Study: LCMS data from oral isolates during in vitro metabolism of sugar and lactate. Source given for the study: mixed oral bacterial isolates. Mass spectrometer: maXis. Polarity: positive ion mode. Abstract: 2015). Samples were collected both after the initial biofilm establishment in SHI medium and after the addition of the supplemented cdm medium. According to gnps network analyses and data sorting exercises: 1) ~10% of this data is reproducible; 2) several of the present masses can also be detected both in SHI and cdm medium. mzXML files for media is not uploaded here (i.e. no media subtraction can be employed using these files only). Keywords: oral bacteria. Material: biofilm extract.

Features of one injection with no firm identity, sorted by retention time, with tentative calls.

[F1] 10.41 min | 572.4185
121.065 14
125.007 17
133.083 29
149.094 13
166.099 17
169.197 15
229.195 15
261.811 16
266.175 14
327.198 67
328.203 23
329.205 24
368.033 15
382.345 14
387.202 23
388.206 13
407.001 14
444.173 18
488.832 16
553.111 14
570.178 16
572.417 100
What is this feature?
Tentative composition C31H58NO8+. Another ion of the same compound would help confirm this.

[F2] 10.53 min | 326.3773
130.958 1
153.124 1
163.112 2
171.008 1
183.105 2
184.013 1
184.204 2 C12H26N+
185.050 1
186.221 22 C12H28N+
187.224 2
188.227 2
198.079 1
228.143 2
228.197 1
249.191 1
252.279 1
253.056 1
264.266 2
272.882 2
306.835 1
324.256 3
326.377 100 C22H48N+ (precursor)
Best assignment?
Tentatively Didecyl-dimethylammonium, CCCCCCCCCC[N+](C)(C)CCCCCCCCCC or a related isomer (C22H48N, [M]+).
Possible structures for C22H48N [M]+ (probability): Didecyl-dimethylammonium, CCCCCCCCCC[N+](C)(C)CCCCCCCCCC: 56% | other: 44%

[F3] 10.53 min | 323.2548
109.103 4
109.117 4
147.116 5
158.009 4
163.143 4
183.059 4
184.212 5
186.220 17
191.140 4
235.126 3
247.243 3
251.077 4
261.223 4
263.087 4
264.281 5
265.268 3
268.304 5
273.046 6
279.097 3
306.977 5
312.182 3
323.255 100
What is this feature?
Low-mass fragments fit 109.103 C8H13+. Formula: undetermined. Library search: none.

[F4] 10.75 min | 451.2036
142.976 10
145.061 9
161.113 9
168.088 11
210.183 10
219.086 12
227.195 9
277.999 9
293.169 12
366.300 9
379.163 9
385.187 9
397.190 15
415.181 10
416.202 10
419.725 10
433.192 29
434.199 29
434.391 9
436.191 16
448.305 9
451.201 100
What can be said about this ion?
Mass differences fit H2O to 433.192, 2 H2O to 415.181. Formula: undetermined. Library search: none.

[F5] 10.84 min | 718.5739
125.000 13 C2H6O4P+
125.121 12
177.108 12
184.072 100 C5H15NO4P+
185.079 11 C9H13O4+
267.058 14
307.151 12
345.248 15
413.299 10 C20H46O6P+
451.819 9
512.923 12
555.147 11
556.220 10
577.557 23 C38H73O3+
578.546 11
585.938 12
596.165 11
606.211 14
608.106 12
618.158 11
655.111 13
718.576 10 C40H81NO7P+ (precursor)
Identity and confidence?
Tentative composition C40H81NO7P+.

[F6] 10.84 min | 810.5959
104.105 11
184.071 100 C5H15NO4P+
184.101 9
185.075 17
228.104 12 C14H14NO2+
257.190 10 C18H25O+
271.052 9
335.882 10
387.165 9
390.293 10
441.204 9
469.301 9
470.146 9
482.258 10
616.171 11
617.194 10
623.219 9
629.536 11
630.142 9
672.165 9
795.479 10
810.597 34 C46H85NO8P+ (precursor)
What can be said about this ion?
Probably PC 38:4, C46H84NO8P, as [M+H]+.

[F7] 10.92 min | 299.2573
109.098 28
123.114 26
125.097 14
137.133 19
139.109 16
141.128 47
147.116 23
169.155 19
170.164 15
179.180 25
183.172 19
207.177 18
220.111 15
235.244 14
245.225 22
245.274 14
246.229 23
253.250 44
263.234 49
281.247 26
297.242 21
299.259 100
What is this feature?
Tentative composition C18H35O3+.

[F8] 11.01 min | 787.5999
111.114 7
119.033 9 C4H7O4+
124.996 8 C4HN2O3+
184.073 100 C5H15NO4P+
185.080 12 C9H13O4+
231.128 9
313.201 7
314.275 9
343.223 7
346.420 8
377.089 9
448.188 11
463.232 13
475.190 12
573.317 10
616.183 14
682.471 8
740.393 9
740.479 8
784.015 9
785.206 7
787.598 15 C43H84N2O8P+ (precursor)
Identity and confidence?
Tentative composition C43H84N2O8P+.

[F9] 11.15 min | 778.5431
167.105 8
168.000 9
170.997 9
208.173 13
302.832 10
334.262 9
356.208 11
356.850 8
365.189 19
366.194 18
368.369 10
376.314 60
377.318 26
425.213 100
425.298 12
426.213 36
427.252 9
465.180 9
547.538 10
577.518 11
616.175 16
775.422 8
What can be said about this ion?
Tentative composition C44H77NO8P+.

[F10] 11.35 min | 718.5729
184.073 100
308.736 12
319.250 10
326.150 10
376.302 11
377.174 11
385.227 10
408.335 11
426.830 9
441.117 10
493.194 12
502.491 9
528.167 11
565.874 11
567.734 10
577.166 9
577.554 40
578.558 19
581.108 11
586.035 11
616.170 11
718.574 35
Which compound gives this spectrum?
Mass differences fit C2H8NO4P to 577.554. Ranked ion formulas (unconfirmed): C40H81NO7P+ 0.12. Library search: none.

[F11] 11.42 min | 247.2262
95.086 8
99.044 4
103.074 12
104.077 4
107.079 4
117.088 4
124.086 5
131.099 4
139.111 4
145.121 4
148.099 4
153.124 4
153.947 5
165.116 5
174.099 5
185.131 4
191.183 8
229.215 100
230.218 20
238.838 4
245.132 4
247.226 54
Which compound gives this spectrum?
Mass differences fit H2O to 229.215. Ranked ion formulas (unconfirmed): C14H31O3+ 0.63. The first would be C14H30O3 as [M+H]+. Under C14H31O3+: fragments: 229.215 C14H29O2+, 103.074 C5H11O2+, 95.086 C7H11+. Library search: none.

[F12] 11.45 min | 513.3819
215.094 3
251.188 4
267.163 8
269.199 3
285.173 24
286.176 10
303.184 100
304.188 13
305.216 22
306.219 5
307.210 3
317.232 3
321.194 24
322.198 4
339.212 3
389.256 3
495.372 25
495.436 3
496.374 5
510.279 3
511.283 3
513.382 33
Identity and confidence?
Tentative composition C29H53O7+. Another ion of the same compound would help confirm this. Much of the strong signal is not assigned to this ion.

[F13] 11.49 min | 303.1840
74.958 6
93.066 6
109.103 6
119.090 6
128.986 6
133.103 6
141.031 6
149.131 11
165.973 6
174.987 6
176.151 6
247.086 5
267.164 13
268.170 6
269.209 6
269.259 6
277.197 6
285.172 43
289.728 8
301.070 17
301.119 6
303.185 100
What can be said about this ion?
Mass differences fit H2O to 285.172. Low-mass fragments fit 109.103 C8H13+. Formula: undetermined. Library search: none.

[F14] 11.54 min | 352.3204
95.085 14 C7H11+
99.076 9
109.102 8 C8H13+
123.120 8
124.120 8
135.117 8 C10H15+
137.134 19
147.123 9
165.170 9
179.175 11
184.071 15
192.148 8
251.216 10
285.171 9
286.082 9
289.290 8 C21H37+
307.253 9
307.291 14
308.296 13 C20H38NO+
335.294 100 C22H39O2+
336.296 27
352.321 19 C22H42NO2+ (precursor)
Annotation?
Tentative composition C22H42NO2+. This spectrum alone may not be enough to confirm it.

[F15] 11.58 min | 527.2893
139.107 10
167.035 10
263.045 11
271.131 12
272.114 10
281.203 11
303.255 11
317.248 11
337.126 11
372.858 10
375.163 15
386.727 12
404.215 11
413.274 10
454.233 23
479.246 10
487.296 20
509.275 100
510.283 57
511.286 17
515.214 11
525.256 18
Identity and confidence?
Mass differences fit H2O to 509.275. Ranked ion formulas (unconfirmed): C28H39N4O6+ 0.19. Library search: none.

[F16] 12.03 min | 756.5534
120.962 6
124.996 7
133.093 6
135.115 7 C10H15+
166.081 11
176.064 7
184.005 8
184.072 100 C5H15NO4P+
264.262 7
328.285 6 C19H38NO3+
376.328 6
427.240 18 C19H40O8P+
509.165 8
523.748 7
531.266 7
616.202 8
617.629 7
697.483 8 C39H70O8P+
741.339 6
752.551 11
753.554 12
756.555 22 C42H79NO8P+ (precursor)
Which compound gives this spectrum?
Probably PC 34:3, C42H78NO8P, as [M+H]+.

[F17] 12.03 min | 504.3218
164.996 5
198.868 5
199.028 6
263.046 37
264.039 6 C12H11NO4P+
319.109 72 C17H20O4P+
320.109 17
375.173 69 C21H28O4P+
376.172 21
393.179 7
394.188 8
431.234 31 C25H36O4P+
432.236 19
487.296 100 C29H44O4P+
488.301 44
489.295 6
490.329 6
501.301 7
501.370 12
502.315 6
502.379 8
504.322 6
Best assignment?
Tentative composition C29H47NO4P+.
Possible structures for C29H43O4P [M+NH4]+ (probability): CC(C)(C)c1cc2c(c(C(C)(C)C)c1)OP(=O)(O)Oc1c(cc(C(C)(C)C)cc1C(C)(C)C)C2: 36% | other: 64%

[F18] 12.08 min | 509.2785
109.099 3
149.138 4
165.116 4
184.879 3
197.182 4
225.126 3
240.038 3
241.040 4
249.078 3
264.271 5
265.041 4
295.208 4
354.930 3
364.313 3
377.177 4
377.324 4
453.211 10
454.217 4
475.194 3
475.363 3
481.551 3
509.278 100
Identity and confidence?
Tentative composition C29H43NaO4P+. Another ion of the same compound would help confirm this.

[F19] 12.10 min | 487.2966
95.092 6
103.039 6
144.074 6
187.013 7 C7H8O4P+
263.046 86
263.261 7
264.048 25
281.056 9
282.061 14
319.108 75 C17H20O4P+
320.112 29
338.128 6
375.170 100 C21H28O4P+
376.173 26
418.402 7
431.058 6
431.232 59 C25H36O4P+
432.237 32
433.239 9
449.247 11
485.291 10
487.299 42 C29H44O4P+ (precursor)
Best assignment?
Tentatively CC(C)(C)c1cc2c(c(C(C)(C)C)c1)OP(=O)(O)Oc1c(cc(C(C)(C)C)cc1C(C)(C)C)C2 (C29H43O4P, [M+H]+). Class: Organic phosphoric acids and derivatives.
Possible structures for C29H43O4P [M+H]+ (probability): CC(C)(C)c1cc2c(c(C(C)(C)C)c1)OP(=O)(O)Oc1c(cc(C(C)(C)C)cc1C(C)(C)C)C2: 53% | COP1(=O)Oc2c(cc(C(C)(C)C)cc2C(C)(C)C)-c2cc(C(C)(C)C)cc(C(C)(C)C)c2O1: 3% | CC(C)(C)c1cc(C(C)(C)C)c2cc1Cc1cc(c(C(C)(C)C)cc1C(C)(C)C)OP(=O)(O)O2: 3% | other: 41%

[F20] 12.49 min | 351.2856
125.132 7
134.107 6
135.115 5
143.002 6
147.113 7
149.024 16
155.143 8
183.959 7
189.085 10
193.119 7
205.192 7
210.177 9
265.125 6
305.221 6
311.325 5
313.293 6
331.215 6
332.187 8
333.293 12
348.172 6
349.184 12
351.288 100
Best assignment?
Low-mass fragments fit 125.132 C9H17+. Formula: undetermined. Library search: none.

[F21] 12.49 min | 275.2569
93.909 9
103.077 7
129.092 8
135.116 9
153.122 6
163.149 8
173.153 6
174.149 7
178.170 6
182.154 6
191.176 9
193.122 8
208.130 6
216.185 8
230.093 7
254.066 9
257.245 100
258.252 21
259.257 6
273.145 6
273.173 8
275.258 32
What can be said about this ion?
Mass differences fit H2O to 257.245. Ranked ion formulas (unconfirmed): C16H35O3+ 0.66. The first would be C16H34O3 as [M+H]+. Under C16H35O3+: main product ions: 257.245 C16H33O2+, 173.153 C10H21O2+, 135.116 C10H15+, 129.092 C7H13O2+. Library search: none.

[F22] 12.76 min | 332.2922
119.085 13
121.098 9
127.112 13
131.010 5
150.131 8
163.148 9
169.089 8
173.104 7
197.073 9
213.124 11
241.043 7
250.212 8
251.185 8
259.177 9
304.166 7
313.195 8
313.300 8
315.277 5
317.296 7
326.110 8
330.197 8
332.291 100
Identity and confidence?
Tentative composition C20H39NNaO+. Another ion of the same compound would help confirm this.
